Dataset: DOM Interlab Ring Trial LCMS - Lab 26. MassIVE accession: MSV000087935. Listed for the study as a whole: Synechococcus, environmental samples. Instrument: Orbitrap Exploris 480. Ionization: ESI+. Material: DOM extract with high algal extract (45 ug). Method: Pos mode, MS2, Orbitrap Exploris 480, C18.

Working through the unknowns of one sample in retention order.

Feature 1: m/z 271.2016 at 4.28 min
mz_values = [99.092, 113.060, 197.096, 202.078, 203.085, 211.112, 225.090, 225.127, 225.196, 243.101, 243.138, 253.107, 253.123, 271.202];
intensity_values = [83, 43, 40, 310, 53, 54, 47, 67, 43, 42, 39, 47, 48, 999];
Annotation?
Losses from the precursor: CH2O2 to 225.196. By mass alone: 113.060 C6H9O2+, 99.092 C5H11N2+.

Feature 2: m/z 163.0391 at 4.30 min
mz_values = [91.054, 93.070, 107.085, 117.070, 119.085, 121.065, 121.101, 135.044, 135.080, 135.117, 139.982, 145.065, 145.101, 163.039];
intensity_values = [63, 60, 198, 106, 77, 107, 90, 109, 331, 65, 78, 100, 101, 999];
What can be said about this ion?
Likely formula C9H6O3 ([M+H]+, ion C9H7O3+).

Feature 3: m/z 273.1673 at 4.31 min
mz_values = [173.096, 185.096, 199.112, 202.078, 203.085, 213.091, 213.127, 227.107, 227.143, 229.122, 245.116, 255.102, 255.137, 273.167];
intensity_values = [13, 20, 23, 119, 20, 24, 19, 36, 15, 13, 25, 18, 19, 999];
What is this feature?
Ion formula probably C12H26NaO5+. This ion alone may not settle the call.

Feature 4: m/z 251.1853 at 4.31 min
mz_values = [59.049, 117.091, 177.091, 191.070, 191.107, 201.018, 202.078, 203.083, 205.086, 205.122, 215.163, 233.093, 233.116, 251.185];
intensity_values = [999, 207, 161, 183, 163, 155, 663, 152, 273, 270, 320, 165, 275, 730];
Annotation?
Ion formula probably C12H27O5+.

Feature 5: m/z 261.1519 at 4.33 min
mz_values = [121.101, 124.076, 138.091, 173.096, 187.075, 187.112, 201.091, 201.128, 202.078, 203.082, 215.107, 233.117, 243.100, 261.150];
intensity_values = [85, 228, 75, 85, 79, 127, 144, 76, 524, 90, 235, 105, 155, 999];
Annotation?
Probably not a sample metabolite as such: calcium adduct ion, CaC15H25O+. (p = 0.63)

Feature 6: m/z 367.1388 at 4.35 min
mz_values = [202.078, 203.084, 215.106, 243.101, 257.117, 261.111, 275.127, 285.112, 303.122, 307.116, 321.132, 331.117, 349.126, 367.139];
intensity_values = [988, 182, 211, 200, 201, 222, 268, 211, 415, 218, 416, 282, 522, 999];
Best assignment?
Likely formula C18H22O8 ([M+H]+, ion C18H23O8+). (p = 0.87).
Fragment ions: 215.106 C14H15O2+; 243.101 C15H15O3+; 257.117 C16H17O3+; 261.111 C15H17O4+; 275.127 C16H19O4+; 285.112 C17H17O4+; 303.122 C17H19O5+; 367.139 precursor

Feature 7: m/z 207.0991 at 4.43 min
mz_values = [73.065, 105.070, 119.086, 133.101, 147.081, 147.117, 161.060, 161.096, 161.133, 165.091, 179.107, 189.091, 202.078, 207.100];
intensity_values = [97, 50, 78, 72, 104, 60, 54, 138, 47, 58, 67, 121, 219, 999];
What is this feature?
Ion formula probably C10H16NaO3+.

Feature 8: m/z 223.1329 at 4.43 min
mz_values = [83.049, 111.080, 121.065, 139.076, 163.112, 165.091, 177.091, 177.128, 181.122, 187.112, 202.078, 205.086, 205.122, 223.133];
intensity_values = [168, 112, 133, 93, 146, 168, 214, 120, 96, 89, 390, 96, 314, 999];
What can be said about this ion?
Likely formula C13H18O3 ([M+H]+, ion C13H19O3+). (p = 0.78).
Fragment ions: 83.049 C5H7O+; 111.080 C7H11O+; 121.065 C8H9O+; 139.076 C8H11O2+; 163.112 C11H15O+; 165.091 C10H13O2+; 177.091 C11H13O2+; 177.128 C12H17O+; 181.122 C11H17O2+; 187.112 C13H15O+; 205.122 C13H17O2+; 223.133 precursor

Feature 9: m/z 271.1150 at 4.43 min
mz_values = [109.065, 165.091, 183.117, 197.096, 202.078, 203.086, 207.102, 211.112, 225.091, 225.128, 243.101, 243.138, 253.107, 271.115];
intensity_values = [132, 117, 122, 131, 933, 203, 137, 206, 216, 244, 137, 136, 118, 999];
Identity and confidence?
Ion formula probably C11H20NaO6+. The call may need more than this one scan.

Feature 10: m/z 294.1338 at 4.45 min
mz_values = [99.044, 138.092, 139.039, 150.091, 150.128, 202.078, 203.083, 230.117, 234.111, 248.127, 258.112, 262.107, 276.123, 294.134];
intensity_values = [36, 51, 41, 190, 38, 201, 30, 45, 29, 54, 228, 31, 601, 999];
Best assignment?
Likely formula C15H19NO5 ([M+H]+, ion C15H20NO5+). (p = 0.80).
Fragment ions: 99.044 C5H7O2+; 138.092 C8H12NO+; 139.039 C7H7O3+; 150.091 C9H12NO+; 150.128 C10H16N+; 230.117 C14H16NO2+; 234.111 C13H16NO3+; 258.112 C15H16NO3+; 262.107 C14H16NO4+; 276.123 C15H18NO4+; 294.134 precursor

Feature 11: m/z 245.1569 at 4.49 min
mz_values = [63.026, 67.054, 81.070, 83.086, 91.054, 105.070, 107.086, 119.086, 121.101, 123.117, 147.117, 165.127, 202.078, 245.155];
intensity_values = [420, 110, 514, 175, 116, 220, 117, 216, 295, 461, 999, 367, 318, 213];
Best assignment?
Ranked ion formulas (unconfirmed): C13H25O2S+ (88% of fragment height). Assuming C13H25O2S+: fragments: 165.127 C11H17O+, 147.117 C11H15+, 123.117 C9H15+, 119.086 C9H11+, 107.086 C8H11+, 105.070 C8H9+, 91.054 C7H7+, 83.086 C6H11+, 81.070 C6H9+, 67.054 C5H7+, 63.026 C2H7S+.

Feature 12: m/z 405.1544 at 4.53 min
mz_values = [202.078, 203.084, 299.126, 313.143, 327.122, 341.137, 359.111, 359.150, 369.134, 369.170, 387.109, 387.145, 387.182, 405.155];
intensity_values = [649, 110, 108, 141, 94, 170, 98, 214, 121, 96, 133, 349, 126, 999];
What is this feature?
Likely formula C21H24O8 ([M+H]+, ion C21H25O8+). (p = 0.83).
Fragment ions: 313.143 C19H21O4+; 327.122 C19H19O5+; 341.137 C20H21O5+; 369.134 C21H21O6+; 405.155 precursor

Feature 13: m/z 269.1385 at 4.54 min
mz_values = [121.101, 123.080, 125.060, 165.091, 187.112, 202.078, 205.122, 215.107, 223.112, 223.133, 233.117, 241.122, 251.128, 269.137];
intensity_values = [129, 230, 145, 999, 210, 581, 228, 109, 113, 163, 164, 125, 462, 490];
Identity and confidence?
Likely formula C14H20O5 ([M+H]+, ion C14H21O5+). (p = 0.80).
Fragment ions: 125.060 C7H9O2+; 165.091 C10H13O2+; 187.112 C13H15O+; 205.122 C13H17O2+; 215.107 C14H15O2+; 223.133 C13H19O3+; 233.117 C14H17O3+; 251.128 C14H19O4+; 269.137 precursor

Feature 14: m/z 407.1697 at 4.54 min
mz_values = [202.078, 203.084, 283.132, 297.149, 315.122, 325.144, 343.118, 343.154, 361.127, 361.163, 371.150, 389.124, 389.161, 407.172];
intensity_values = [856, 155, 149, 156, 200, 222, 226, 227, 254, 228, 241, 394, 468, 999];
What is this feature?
Likely formula C21H26O8 ([M+H]+, ion C21H27O8+). (p = 0.86).
Fragment ions: 297.149 C19H21O3+; 315.122 C18H19O5+; 325.144 C20H21O4+; 343.118 C19H19O6+; 343.154 C20H23O5+; 361.127 C19H21O7+; 371.150 C21H23O6+; 407.172 precursor

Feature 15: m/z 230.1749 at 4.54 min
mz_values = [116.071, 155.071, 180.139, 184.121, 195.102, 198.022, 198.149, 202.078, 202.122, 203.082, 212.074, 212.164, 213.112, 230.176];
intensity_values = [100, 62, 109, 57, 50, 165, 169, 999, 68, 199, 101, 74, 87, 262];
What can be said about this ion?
Ion formula probably C12H24NO3+. The call may need more than this one scan.

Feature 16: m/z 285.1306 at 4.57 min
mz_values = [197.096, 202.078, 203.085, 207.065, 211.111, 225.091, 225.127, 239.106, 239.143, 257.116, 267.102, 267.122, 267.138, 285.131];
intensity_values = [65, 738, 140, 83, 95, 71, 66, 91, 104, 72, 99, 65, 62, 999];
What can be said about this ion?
No confident match or formula.

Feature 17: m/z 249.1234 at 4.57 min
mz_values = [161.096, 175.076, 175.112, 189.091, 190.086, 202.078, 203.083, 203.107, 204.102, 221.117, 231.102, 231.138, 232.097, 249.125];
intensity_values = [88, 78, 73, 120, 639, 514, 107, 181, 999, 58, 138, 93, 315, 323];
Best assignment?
Ion formula probably C13H17N2O3+. The call may need more than this one scan. (p = 0.72).
Fragment ions: 161.096 C11H13O+; 175.076 C11H11O2+; 175.112 C12H15O+; 189.091 C12H13O2+; 190.086 C11H12NO2+; 204.102 C12H14NO2+; 232.097 C13H14NO3+; 249.125 precursor

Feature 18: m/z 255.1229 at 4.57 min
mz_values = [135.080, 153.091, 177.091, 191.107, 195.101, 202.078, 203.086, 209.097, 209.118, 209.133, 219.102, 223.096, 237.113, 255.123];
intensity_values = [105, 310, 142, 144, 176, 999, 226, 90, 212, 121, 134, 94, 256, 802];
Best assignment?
Likely formula C13H18O5 ([M+H]+, ion C13H19O5+). (p = 0.85).
Fragment ions: 135.080 C9H11O+; 153.091 C9H13O2+; 177.091 C11H13O2+; 191.107 C12H15O2+; 195.101 C11H15O3+; 209.118 C12H17O3+; 219.102 C13H15O3+; 223.096 C12H15O4+; 237.113 C13H17O4+; 255.123 precursor

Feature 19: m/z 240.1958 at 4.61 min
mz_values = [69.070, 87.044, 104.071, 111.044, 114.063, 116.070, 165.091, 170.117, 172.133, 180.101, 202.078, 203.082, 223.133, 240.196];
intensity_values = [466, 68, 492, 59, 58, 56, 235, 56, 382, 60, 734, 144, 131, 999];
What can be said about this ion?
Ion formula probably C14H26NO2+. (p = 0.51).
Fragment ions: 69.070 C5H9+; 87.044 C4H7O2+; 104.071 C4H10NO2+; 111.044 C6H7O2+; 116.070 C5H10NO2+; 170.117 C9H16NO2+; 172.133 C9H18NO2+; 240.196 precursor

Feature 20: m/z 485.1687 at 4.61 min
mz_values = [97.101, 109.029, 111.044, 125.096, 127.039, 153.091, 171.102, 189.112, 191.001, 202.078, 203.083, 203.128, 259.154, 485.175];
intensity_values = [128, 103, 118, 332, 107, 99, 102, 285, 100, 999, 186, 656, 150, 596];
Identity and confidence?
By mass alone: 171.102 C9H15O3+, 153.091 C9H13O2+, 127.039 C6H7O3+, 125.096 C8H13O+, 111.044 C6H7O2+, 109.029 C6H5O2+, 97.101 C7H13+. Ranked ion formulas (unconfirmed): C19H33O12S+ (91% of fragment height).

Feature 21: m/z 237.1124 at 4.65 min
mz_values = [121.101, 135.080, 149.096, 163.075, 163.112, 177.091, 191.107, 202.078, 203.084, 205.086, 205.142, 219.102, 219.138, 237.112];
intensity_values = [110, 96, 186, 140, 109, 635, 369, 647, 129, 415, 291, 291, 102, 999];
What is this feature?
Composition C13H17O4+; not identified further. (p = 0.99).
Fragment ions: 135.080 C9H11O+; 149.096 C10H13O+; 163.075 C10H11O2+; 163.112 C11H15O+; 177.091 C11H13O2+; 191.107 C12H15O2+; 205.086 C12H13O3+; 219.102 C13H15O3+; 237.112 precursor

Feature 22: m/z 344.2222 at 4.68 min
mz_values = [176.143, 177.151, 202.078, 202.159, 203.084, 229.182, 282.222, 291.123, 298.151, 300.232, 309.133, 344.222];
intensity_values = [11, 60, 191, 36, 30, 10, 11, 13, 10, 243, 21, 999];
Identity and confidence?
Ion formula probably C21H30NO3+. The call may need more than this one scan. (p = 0.77).
Fragment ions: 176.143 C12H18N+; 177.151 C12H19N+•; 202.159 C14H20N+; 282.222 C20H28N+; 300.232 C20H30NO+; 344.222 precursor

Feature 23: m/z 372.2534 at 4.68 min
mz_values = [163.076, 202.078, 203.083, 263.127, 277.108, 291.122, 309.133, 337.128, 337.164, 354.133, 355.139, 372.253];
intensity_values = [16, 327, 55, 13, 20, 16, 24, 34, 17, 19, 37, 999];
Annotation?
Ranked ion formulas (unconfirmed): C23H34NO3+ (37% of fragment height).

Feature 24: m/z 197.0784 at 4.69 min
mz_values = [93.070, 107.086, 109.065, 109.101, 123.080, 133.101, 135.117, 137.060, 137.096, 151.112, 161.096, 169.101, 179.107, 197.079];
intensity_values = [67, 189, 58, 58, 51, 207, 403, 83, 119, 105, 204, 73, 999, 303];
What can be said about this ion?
Ion formula probably C8H14NaO4+.

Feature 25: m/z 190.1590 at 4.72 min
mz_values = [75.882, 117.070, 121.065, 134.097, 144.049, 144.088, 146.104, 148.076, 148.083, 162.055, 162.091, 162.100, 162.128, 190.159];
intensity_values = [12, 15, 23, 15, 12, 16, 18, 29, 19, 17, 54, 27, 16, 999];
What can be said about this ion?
Losses from the precursor: C2H4 to 162.128, C4H8 to 134.097. By mass alone: 162.128 C11H16N+, 134.097 C9H12N+, 117.070 C9H9+.

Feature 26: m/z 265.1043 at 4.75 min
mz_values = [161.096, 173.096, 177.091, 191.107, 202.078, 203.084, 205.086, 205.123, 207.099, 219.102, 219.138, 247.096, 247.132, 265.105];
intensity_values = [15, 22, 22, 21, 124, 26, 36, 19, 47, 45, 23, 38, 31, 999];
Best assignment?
Composition C12H18NaO5+; not identified further. This ion alone may not settle the call.

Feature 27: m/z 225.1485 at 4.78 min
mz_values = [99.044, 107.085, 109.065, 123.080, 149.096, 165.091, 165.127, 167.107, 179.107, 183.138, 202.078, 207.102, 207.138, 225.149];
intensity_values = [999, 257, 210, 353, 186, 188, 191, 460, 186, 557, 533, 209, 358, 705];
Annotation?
Likely formula C13H20O3 ([M+H]+, ion C13H21O3+). (p = 0.81).
Fragment ions: 99.044 C5H7O2+; 107.085 C8H11+; 109.065 C7H9O+; 149.096 C10H13O+; 165.091 C10H13O2+; 165.127 C11H17O+; 167.107 C10H15O2+; 179.107 C11H15O2+; 183.138 C11H19O2+; 207.138 C13H19O2+; 225.149 precursor

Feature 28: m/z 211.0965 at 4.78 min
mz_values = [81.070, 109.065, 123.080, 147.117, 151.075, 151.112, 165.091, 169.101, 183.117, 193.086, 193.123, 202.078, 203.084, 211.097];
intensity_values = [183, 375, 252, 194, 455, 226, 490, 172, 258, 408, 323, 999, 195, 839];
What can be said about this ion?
Composition C11H15O4+; not identified further. (p = 1.00).
Fragment ions: 81.070 C6H9+; 109.065 C7H9O+; 151.075 C9H11O2+; 165.091 C10H13O2+; 193.086 C11H13O3+; 211.097 precursor

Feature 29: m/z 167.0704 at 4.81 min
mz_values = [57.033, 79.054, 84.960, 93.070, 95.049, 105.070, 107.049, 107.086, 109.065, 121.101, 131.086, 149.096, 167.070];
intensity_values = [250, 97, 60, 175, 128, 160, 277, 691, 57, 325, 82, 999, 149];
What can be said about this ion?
Likely formula C9H10O3 ([M+H]+, ion C9H11O3+). (p = 0.72).
Fragment ions: 57.033 C3H5O+; 79.054 C6H7+; 93.070 C7H9+; 95.049 C6H7O+; 105.070 C8H9+; 107.049 C7H7O+; 109.065 C7H9O+; 167.070 precursor
